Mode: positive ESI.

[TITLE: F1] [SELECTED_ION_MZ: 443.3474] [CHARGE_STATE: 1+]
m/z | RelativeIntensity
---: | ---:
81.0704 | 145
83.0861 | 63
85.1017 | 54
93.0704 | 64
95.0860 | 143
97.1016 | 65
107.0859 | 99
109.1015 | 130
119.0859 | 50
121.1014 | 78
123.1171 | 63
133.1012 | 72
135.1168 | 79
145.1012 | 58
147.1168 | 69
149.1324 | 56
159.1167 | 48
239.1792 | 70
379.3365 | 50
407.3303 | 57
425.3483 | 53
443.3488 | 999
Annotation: By mass alone: 159.1167 C12H15+, 149.1324 C11H17+, 147.1168 C11H15+, 145.1012 C11H13+, 135.1168 C10H15+, 133.1012 C10H13+, 123.1171 C9H15+, 121.1014 C9H13+, 119.0859 C9H11+, 109.1015 C8H13+, 107.0859 C8H11+, 97.1016 C7H13+, 95.0860 C7H11+, 93.0704 C7H9+, 85.1017 C6H13+, 83.0861 C6H11+, 81.0704 C6H9+. RT = 5.7 min

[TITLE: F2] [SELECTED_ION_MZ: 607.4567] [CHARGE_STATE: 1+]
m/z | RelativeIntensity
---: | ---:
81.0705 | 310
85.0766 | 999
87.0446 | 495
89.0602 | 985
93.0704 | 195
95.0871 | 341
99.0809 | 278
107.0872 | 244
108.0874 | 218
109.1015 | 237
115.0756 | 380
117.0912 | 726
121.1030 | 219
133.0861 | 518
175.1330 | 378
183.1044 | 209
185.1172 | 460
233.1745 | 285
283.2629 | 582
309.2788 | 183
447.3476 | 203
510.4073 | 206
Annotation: Ion formula probably C36H63O7+. RT = 5.8 min.
Peak assignments: 81.0705: C6H9+; 87.0446: C4H7O2+; 93.0704: C7H9+; 99.0809: C6H11O+; 109.1015: C8H13+; 115.0756: C6H11O2+; 117.0912: C6H13O2+; 175.1330: C9H19O3+; 185.1172: C10H17O3+; 233.1745: C12H25O4+; 283.2629: C18H35O2+; 309.2788: C20H37O2+; 447.3476: C28H47O4+; 510.4073: C34H54O3+•

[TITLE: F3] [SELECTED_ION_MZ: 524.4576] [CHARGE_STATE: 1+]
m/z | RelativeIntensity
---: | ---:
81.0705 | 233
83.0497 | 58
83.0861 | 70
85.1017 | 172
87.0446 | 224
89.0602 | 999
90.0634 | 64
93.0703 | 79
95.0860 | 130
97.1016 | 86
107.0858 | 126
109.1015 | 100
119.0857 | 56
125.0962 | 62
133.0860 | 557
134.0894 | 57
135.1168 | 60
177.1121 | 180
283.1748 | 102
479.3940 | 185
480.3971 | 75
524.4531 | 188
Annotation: By mass alone: 135.1168 C10H15+, 133.0860 C6H13O3+, 125.0962 C8H13O+, 119.0857 C9H11+, 109.1015 C8H13+, 107.0858 C8H11+, 97.1016 C7H13+, 95.0860 C7H11+, 93.0703 C7H9+, 89.0602 C4H9O2+, 87.0446 C4H7O2+, 85.1017 C6H13+, 83.0861 C6H11+, 83.0497 C5H7O+, 81.0705 C6H9+. RT = 5.8 min

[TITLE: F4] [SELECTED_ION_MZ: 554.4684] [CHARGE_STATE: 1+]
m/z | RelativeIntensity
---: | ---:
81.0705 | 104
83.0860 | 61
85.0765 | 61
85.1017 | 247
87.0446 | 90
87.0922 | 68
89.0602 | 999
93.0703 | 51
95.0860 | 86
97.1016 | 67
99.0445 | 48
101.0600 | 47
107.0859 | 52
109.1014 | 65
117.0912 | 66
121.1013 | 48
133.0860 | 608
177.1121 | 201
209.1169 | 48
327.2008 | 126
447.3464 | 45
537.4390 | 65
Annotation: By mass alone: 133.0860 C6H13O3+, 117.0912 C6H13O2+, 109.1014 C8H13+, 107.0859 C8H11+, 97.1016 C7H13+, 95.0860 C7H11+, 93.0703 C7H9+, 89.0602 C4H9O2+, 87.0922 C4H11N2+, 87.0446 C4H7O2+, 85.1017 C6H13+, 85.0765 C4H9N2+, 83.0860 C6H11+, 81.0705 C6H9+. RT = 5.8 min

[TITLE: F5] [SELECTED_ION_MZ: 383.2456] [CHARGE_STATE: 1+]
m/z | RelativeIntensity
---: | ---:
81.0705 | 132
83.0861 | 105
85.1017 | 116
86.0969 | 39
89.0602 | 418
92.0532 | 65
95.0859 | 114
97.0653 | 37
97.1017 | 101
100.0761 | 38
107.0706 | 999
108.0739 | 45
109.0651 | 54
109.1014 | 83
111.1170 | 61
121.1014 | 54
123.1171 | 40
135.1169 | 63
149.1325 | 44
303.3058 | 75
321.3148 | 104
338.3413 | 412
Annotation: Ion C18H39O6S+, likely [M+H]+ of C18H38O6S; structure open. RT = 5.9 min.
Possible structures for C18H38O6S [M+H]+ (probability): 2-(2-tetradecoxyethoxy)ethyl hydrogen sulfate, CCCCCCCCCCCCCCOCCOCCOS(=O)(=O)O: 38%; none of these: 62%
Peak assignments: 81.0705: C6H9+; 83.0861: C6H11+; 85.1017: C6H13+; 89.0602: C4H9O2+; 95.0859: C7H11+; 97.1017: C7H13+; 107.0706: C4H11O3+; 109.0651: C7H9O+; 109.1014: C8H13+; 111.1170: C8H15+; 121.1014: C9H13+; 123.1171: C9H15+; 135.1169: C10H15+; 149.1325: C11H17+

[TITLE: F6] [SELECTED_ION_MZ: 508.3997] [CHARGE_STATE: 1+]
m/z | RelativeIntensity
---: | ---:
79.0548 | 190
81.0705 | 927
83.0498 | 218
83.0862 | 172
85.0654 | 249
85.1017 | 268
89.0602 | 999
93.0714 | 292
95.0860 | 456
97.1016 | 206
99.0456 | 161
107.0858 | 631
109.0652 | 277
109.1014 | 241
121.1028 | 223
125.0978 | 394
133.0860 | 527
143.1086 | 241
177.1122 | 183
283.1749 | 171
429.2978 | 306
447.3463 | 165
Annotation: Ion C30H54NO5+, likely [M+NH4]+ of C30H50O5; structure open. RT = 6.0 min.
Peak assignments: 79.0548: C6H7+; 81.0705: C6H9+; 83.0498: C5H7O+; 83.0862: C6H11+; 85.0654: C5H9O+; 85.1017: C6H13+; 95.0860: C7H11+; 97.1016: C7H13+; 107.0858: C8H11+; 109.0652: C7H9O+; 109.1014: C8H13+; 447.3463: C28H47O4+ (C2H7NO lost)

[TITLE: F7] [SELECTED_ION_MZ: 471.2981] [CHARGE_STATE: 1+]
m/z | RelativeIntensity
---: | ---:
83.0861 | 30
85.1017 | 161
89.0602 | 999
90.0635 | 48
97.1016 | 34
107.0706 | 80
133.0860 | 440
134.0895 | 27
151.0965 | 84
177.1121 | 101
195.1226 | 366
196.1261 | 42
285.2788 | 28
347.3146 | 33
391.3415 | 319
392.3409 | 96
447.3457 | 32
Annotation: Tentatively CCCCCCCCCCCCCCOCCOCCOCCOCCOS(=O)(=O)O or a related isomer (C22H46O8S, [M+H]+). Likely class: Organic sulfuric acids and derivatives. RT = 6.0 min.
Possible structures for C22H46O8S [M+H]+ (probability): CCCCCCCCCCCCCCOCCOCCOCCOCCOS(=O)(=O)O: 53%; none of these: 47%
Peak assignments: 85.1017: C6H13+; 89.0602: C4H9O2+; 107.0706: C4H11O3+; 133.0860: C6H13O3+; 151.0965: C6H15O4+; 177.1121: C8H17O4+; 195.1226: C8H19O5+; 391.3415: C22H47O5+ (SO3 lost)

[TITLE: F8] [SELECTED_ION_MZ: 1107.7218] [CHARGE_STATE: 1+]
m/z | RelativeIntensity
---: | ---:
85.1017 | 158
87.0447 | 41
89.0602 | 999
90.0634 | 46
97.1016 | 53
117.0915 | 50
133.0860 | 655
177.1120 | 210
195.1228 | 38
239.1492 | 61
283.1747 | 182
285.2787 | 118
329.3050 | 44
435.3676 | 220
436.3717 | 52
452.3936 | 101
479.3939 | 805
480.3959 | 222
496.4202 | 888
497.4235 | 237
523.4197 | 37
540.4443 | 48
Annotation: By mass alone: 133.0860 C6H13O3+, 97.1016 C7H13+, 89.0602 C4H9O2+, 85.1017 C6H13+. RT = 6.1 min

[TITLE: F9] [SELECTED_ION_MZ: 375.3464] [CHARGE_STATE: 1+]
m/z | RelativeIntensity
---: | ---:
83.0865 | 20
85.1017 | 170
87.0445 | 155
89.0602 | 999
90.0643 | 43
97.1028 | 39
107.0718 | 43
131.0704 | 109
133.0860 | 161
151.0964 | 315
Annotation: Tentatively 2-[2-(2-hexadecoxyethoxy)ethoxy]ethanol, CCCCCCCCCCCCCCCCOCCOCCOCCO or a related isomer (C22H46O4, [M+H]+). RT = 6.6 min.
Possible structures for C22H46O4 [M+H]+ (probability): 2-[2-(2-hexadecoxyethoxy)ethoxy]ethanol, CCCCCCCCCCCCCCCCOCCOCCOCCO: 68%; none of these: 32%
Peak assignments: 85.1017: C6H13+; 87.0445: C4H7O2+; 131.0704: C6H11O3+; 151.0964: C6H15O4+

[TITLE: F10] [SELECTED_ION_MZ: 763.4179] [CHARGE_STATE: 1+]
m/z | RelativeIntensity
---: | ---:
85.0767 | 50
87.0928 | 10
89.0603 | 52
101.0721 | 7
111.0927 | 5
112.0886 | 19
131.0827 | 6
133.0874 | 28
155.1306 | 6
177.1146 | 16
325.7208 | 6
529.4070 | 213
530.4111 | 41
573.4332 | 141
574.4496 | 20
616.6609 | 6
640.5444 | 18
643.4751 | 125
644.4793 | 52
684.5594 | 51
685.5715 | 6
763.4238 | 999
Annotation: By mass alone: 89.0603 C4H9O2+, 85.0767 C4H9N2+. RT = 6.7 min

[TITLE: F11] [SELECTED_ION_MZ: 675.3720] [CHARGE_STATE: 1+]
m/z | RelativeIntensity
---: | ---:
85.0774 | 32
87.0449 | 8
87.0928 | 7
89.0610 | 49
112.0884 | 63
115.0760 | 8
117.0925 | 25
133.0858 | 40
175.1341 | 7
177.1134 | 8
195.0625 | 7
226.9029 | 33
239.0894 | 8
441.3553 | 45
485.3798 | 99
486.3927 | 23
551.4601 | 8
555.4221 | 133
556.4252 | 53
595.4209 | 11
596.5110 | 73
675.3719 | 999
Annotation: By mass alone: 115.0760 C6H11O2+, 87.0449 C4H7O2+. RT = 6.7 min

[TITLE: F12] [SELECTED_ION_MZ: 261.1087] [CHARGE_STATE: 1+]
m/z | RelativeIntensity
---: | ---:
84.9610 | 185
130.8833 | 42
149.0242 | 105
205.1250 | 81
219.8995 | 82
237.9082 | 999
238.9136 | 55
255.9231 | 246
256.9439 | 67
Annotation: Likely inorganic or metal-containing ion. RT = 8.2 min

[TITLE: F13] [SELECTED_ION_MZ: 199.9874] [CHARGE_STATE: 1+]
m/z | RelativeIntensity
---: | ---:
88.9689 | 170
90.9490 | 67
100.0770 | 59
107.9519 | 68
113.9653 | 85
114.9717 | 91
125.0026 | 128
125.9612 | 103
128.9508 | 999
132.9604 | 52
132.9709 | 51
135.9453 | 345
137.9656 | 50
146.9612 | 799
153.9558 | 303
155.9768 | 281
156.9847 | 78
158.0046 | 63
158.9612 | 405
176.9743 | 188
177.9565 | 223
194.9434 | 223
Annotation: Likely inorganic or metal-containing ion. RT = 9.0 min

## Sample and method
Source: Homo sapiens
Mass spectrometer: Q Exactive
Preparation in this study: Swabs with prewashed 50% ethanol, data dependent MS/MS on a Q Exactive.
Extract: 50% ethanol swab
Material: skin or object surface swab
Project: MS Group 4 Person 4.1 through 4.4
Accession: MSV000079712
